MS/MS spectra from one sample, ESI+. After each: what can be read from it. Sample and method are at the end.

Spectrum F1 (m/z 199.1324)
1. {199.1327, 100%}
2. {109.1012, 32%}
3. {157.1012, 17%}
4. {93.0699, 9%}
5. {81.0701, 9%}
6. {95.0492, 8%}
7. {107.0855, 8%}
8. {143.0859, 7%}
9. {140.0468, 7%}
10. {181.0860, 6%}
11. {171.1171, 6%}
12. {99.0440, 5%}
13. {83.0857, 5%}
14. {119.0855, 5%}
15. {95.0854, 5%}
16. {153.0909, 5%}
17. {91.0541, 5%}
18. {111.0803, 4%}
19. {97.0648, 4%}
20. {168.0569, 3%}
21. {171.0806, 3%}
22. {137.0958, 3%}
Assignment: Ion C11H19O3+, likely [M+H]+ of C11H18O3; structure open. Estimated probability 0.87. tR 3.4 min.
Annotated peaks: 81.0701: C6H9+ | 83.0857: C6H11+ | 91.0541: C7H7+ | 93.0699: C7H9+ | 95.0492: C6H7O+ | 95.0854: C7H11+ | 97.0648: C6H9O+ | 99.0440: C5H7O2+ | 107.0855: C8H11+ | 109.1012: C8H13+ | 111.0803: C7H11O+ | 119.0855: C9H11+ | 137.0958: C9H13O+ | 153.0909: C9H13O2+ | 199.1327: precursor

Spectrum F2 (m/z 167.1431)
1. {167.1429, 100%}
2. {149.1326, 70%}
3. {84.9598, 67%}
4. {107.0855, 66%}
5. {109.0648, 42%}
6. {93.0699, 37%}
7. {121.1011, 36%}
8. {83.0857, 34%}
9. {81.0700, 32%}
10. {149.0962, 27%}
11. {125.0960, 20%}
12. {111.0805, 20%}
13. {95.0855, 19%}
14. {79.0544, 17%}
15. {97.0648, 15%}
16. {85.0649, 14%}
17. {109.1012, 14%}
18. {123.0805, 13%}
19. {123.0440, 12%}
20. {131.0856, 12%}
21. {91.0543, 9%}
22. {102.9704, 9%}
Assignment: Ion C11H19O+, likely [M+H]+ of C11H18O; structure open. A better scan would help confirm this. Estimated probability 0.76. tR 4.2 min.
Ranked candidates for C11H18O [M+H]+: Nopol, CC1(C)C2CC=C(CCO)C1C2 11% | not listed 89%
Annotated peaks: 79.0544: C6H7+ | 81.0700: C6H9+ | 83.0857: C6H11+ | 85.0649: C5H9O+ | 91.0543: C7H7+ | 93.0699: C7H9+ | 95.0855: C7H11+ | 97.0648: C6H9O+ | 107.0855: C8H11+ | 109.0648: C7H9O+ | 109.1012: C8H13+ | 111.0805: C7H11O+ | 149.1326: C11H17+ | 167.1429: precursor

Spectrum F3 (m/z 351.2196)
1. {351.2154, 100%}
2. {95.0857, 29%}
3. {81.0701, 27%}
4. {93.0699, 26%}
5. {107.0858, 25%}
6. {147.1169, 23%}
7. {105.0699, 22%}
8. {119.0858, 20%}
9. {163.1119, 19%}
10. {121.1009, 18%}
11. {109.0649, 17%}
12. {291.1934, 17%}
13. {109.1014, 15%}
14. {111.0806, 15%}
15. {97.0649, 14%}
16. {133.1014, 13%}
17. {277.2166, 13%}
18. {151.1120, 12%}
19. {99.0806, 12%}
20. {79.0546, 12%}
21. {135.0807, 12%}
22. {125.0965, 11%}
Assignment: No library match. Candidate ion formulas, none certain: C17H35O5S+ 0.19. By mass alone: 163.1119 C11H15O+, 151.1120 C10H15O+, 147.1169 C11H15+, 133.1014 C10H13+, 119.0858 C9H11+, 111.0806 C7H11O+, 109.1014 C8H13+, 109.0649 C7H9O+, 107.0858 C8H11+, 105.0699 C8H9+, 99.0806 C6H11O+, 97.0649 C6H9O+, 95.0857 C7H11+, 93.0699 C7H9+, 81.0701 C6H9+, 79.0546 C6H7+. tR 5.0 min.

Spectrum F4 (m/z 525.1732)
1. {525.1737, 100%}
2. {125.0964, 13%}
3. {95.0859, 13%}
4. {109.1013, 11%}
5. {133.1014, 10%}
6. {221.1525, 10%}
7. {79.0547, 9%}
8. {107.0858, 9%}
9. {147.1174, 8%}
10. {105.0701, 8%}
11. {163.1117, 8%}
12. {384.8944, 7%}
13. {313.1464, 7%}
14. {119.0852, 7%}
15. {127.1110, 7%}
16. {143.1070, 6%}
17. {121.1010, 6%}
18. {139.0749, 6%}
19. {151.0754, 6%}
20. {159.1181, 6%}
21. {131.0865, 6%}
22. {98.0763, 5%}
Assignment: Best ion formula, uncertain: C26H30NaO10+. Estimated probability 0.70. tR 5.6 min.
Annotated peaks: 79.0547: C6H7+ | 95.0859: C7H11+ | 105.0701: C8H9+ | 107.0858: C8H11+ | 109.1013: C8H13+ | 119.0852: C9H11+ | 127.1110: C8H15O+ | 131.0865: C10H11+ | 133.1014: C10H13+ | 139.0749: C8H11O2+ | 143.1070: C8H15O2+ | 147.1174: C11H15+ | 151.0754: C9H11O2+ | 163.1117: C11H15O+ | 525.1737: precursor

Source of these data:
Source given for the study: Homo sapiens
Acquired on: Q Exactive
Study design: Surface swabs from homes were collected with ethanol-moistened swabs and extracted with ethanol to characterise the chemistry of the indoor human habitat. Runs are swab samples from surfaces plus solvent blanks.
Material: surface swab
Extract: ethanol
Setting: house
Study: Homechem LCMS data
Tags: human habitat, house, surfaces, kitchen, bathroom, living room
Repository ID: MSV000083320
